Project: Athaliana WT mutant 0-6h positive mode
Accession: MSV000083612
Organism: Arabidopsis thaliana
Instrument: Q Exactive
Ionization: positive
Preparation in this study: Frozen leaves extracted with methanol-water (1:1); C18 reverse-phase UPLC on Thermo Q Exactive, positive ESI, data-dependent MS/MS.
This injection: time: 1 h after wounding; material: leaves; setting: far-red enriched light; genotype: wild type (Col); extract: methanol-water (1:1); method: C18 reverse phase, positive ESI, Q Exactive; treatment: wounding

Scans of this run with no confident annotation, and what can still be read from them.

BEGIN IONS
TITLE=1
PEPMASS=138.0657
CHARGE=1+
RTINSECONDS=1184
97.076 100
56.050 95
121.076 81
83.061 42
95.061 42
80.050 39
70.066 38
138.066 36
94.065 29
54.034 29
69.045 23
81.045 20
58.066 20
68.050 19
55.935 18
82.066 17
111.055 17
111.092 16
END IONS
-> Mass differences fit HCN to 111.055, HNCO to 95.061. Main product ions: 95.061 C5H7N2+, 83.061 C4H7N2+, 80.050 C5H6N+, 70.066 C4H8N+, 56.050 C3H6N+, 54.034 C3H4N+. Ion formula C6H8N3O+; adduct and structure open. Confidence 1.00.

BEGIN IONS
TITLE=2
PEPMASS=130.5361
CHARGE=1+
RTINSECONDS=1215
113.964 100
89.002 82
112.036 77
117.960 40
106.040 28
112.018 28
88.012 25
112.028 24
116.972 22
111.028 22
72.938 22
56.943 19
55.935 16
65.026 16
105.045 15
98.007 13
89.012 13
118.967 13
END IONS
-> Not annotated.

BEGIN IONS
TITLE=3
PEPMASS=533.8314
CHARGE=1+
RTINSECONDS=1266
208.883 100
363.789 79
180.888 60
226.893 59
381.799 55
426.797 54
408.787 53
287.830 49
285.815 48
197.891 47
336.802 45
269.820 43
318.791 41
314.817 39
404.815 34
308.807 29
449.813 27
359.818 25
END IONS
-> Likely inorganic or metal-containing ion. Confidence 0.80.

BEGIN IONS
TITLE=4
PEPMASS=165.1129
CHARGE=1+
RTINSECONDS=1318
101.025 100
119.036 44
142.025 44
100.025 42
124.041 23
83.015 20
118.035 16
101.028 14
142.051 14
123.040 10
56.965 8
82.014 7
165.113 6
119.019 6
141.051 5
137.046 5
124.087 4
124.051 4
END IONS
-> Ion formula C8H13N4+; adduct and structure open. A better scan would help confirm this. Some main peaks are unassigned, so the spectrum may be mixed.

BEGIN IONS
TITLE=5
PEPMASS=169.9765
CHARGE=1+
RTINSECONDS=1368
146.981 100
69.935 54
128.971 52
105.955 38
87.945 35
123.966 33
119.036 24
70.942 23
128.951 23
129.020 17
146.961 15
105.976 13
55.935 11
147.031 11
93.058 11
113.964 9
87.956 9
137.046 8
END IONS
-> Likely inorganic or metal-containing ion. Confidence 0.80.

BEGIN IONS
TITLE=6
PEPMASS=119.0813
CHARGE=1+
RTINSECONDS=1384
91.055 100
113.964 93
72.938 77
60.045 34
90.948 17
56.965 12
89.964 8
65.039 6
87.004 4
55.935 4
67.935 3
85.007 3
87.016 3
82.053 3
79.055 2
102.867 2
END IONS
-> Best ion formula, uncertain: C4H11N2O2+. Some main peaks are unassigned, so the spectrum may be mixed.

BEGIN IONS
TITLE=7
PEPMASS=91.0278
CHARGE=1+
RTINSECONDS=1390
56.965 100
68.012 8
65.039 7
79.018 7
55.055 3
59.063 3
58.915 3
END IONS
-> No confident match or formula.

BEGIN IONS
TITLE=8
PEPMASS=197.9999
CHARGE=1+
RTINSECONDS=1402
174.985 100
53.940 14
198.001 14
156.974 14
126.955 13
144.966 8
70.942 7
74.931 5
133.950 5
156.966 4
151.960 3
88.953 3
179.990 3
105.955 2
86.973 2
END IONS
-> Likely inorganic or metal-containing ion. Confidence 0.80.

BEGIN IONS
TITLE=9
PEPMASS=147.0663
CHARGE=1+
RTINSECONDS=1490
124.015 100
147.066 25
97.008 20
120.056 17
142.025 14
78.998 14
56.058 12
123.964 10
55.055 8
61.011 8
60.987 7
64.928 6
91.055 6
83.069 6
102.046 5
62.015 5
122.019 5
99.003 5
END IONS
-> Mass differences fit HCN to 120.056. Best ion formula, uncertain: C7H7N4+. This spectrum alone may not be enough to confirm it. Some main peaks are unassigned, so the spectrum may be mixed.
